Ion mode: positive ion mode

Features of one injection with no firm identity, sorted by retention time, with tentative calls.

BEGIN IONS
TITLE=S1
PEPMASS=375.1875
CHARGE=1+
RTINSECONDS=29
72.0810 26 C4H10N+
84.0445 33 C4H6NO+
86.0965 100 C5H12N+
129.0660 21 C5H9N2O2+
134.0450 55 C4H8NO4+
197.1288 45 C10H17N2O2+ (loss of C5H10N2O5)
200.1396 55 C9H18N3O2+ (loss of C6H9NO5)
215.1389 35 C10H19N2O3+ (loss of C5H8N2O4)
293.1488 21
341.1707 29
END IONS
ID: [M+H]+ of C15H26N4O7; a weak lead is Leu-Asp-Gln, CC(C)CC(N)C(=O)NC(CC(=O)O)C(=O)NC(CCC(N)=O)C(=O)O or something close to it. Confidence 0.52.

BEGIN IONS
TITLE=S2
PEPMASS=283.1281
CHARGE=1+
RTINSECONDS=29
70.0654 39 C4H8N+
74.0603 50 C3H8NO+
84.0809 28 C5H10N+ (loss of C8H9NO5)
136.0621 100
136.0760 18 C8H10NO+ (loss of C5H9NO4)
137.0461 29
151.0616 21
153.0408 64
182.0816 26 C9H12NO3+ (loss of C4H7NO2)
283.1270 30 C13H19N2O5+ (precursor)
END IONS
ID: Ion formula C13H19N2O5+; adduct and structure open. Likely class: Carboxylic acids and derivatives. Confidence 0.98.

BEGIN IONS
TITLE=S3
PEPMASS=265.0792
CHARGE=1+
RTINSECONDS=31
84.0808 33 C5H10N+ (loss of C5H4NNaO5)
120.0445 49 C7H6NO+ (loss of C3H8NNaO4)
120.0809 78 C8H10N+ (loss of C2H4NNaO5)
122.0714 100
136.0760 36 C8H10NO+ (loss of C2H4NNaO4)
150.0775 48
166.0862 47 C9H12NO2+ (loss of CH2NNaO3)
176.0158 82
238.0159 39
265.0796 40 C10H14N2NaO5+ (precursor)
END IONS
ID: Ion C10H14N2NaO5+, likely [M+Na]+ of C10H14N2O5; structure open. Confidence 0.74.
Possible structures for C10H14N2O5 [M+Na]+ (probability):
  Thymidine, Cc1cn(C2CC(O)C(CO)O2)c(=O)[nH]c1=O 0.27
  not listed 0.73

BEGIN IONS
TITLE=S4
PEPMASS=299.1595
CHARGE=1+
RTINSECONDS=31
70.0654 10 C4H8N+
84.0809 14 C5H10N+
86.0965 11 C5H12N+
101.0598 13 C5H9O2+ (loss of C9H14N2O3)
120.0810 14 C8H10N+ (loss of C6H13NO5)
181.0972 20 C9H13N2O2+ (loss of C5H10O3)
234.1124 17 C13H16NO3+ (loss of CH7NO2)
262.1073 14
280.1175 17
299.1599 100 C14H23N2O5+ (precursor)
END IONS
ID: Ion formula probably C14H23N2O5+. Another ion of the same compound would help confirm this. Confidence 0.76.

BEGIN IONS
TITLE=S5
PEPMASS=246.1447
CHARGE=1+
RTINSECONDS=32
86.0965 43 C5H12N+ (loss of C5H8N2O4)
87.0553 38 C3H7N2O+ (loss of C7H13NO3)
132.1021 18 C6H14NO2+ (loss of C4H6N2O2)
141.1025 53 C7H13N2O+ (loss of C3H7NO3)
166.0863 70 C9H12NO2+ (loss of CH8N2O2)
187.1080 44 C8H15N2O3+ (loss of C2H5NO)
200.1395 24 C9H18N3O2+ (loss of CH2O2)
212.0919 79
229.1182 33 C10H17N2O4+ (loss of NH3)
246.1445 100 C10H20N3O4+ (precursor)
END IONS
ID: Ion C10H20N3O4+, likely [M+H]+ of C10H19N3O4; structure open. Likely class: Carboxylic acids and derivatives. Confidence 0.97.
Possible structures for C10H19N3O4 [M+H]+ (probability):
  Asparaginyl-Isoleucine, CCC(C)C(NC(=O)C(N)CC(N)=O)C(=O)O 0.18
  Asn-Leu, CC(C)CC(NC(=O)C(N)CC(N)=O)C(=O)O 0.04
  not listed 0.78

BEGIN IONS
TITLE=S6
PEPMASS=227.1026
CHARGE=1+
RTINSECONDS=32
70.0654 100 C4H8N+ (loss of C6H7NO4)
84.0445 28 C4H6NO+ (loss of C6H9NO3)
84.0809 20 C5H10N+ (loss of C5H5NO4)
116.0707 21 C5H10NO2+ (loss of C5H5NO2)
181.0973 40 C9H13N2O2+ (loss of CH2O2)
209.0922 42 C10H13N2O3+ (loss of H2O)
209.1285 10
210.1125 8
210.1235 10
227.1024 26 C10H15N2O4+ (precursor)
END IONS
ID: [M+H]+ of C10H14N2O4; probably Cyclo(Pro-Glu), O=C(O)CCC1NC(=O)C2CCCN2C1=O or a near isomer. Likely class: Carboxylic acids and derivatives. Confidence 0.73.
Possible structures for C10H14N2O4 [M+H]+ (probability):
  Cyclo(Pro-Glu), O=C(O)CCC1NC(=O)C2CCCN2C1=O 0.73
  not listed 0.27

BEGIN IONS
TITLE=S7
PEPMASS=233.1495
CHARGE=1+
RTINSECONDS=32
56.0499 9 C3H6N+ (loss of C7H15NO4)
58.0656 3
74.0603 100 C3H8NO+ (loss of C7H13NO3)
75.0636 4
86.0965 25 C5H12N+ (loss of C5H9NO4)
101.0710 5 C4H9N2O+ (loss of C6H12O3)
132.1021 34 C6H14NO2+ (loss of C4H7NO2)
187.1443 28 C9H19N2O2+ (loss of CH2O2)
215.1390 6 C10H19N2O3+ (loss of H2O)
233.1494 16 C10H21N2O4+ (precursor)
END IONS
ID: Ion C10H21N2O4+, likely [M+H]+ of C10H20N2O4; structure open. Likely class: Carboxylic acids and derivatives. Confidence 0.99.
Possible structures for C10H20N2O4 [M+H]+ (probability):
  Threonylleucine, CC(C)CC(NC(=O)C(N)C(C)O)C(=O)O 0.30
  Thr-Ile, CCC(C)C(NC(=O)C(N)C(C)O)C(=O)O 0.10
  not listed 0.60

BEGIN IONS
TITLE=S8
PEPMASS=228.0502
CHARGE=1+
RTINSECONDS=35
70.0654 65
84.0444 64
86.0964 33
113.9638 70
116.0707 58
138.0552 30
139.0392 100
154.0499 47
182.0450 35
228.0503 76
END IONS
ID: Ion C9H10NO6+, likely [M+H]+ of C9H9NO6; structure open.
